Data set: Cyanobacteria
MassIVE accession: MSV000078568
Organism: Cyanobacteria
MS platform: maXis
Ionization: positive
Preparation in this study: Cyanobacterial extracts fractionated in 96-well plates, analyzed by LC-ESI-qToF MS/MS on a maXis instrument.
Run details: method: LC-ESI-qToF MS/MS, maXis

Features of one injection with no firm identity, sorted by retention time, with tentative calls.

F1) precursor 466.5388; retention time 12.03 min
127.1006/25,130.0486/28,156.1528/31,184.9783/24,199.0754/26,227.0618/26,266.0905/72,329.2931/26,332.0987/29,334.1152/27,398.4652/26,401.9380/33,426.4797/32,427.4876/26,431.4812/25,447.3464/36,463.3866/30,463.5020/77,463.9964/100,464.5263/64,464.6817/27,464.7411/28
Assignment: Tentative composition C32H68N+. A better scan would help confirm this.

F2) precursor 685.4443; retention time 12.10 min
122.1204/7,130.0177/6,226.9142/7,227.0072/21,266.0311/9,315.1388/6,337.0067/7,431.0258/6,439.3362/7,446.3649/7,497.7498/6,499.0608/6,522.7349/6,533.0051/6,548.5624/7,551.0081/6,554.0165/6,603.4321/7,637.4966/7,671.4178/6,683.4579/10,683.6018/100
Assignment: Tentative composition C42H63NaO4P+. Another ion of the same compound would help confirm this. Much of the strong signal is not assigned to this ion.

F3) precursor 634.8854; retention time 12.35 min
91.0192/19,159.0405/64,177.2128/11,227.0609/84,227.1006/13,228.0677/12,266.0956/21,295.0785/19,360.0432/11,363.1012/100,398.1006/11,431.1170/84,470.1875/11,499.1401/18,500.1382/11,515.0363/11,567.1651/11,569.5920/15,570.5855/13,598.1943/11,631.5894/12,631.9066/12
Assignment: Reads as inorganic or metal-containing ion. A better scan would help confirm this.
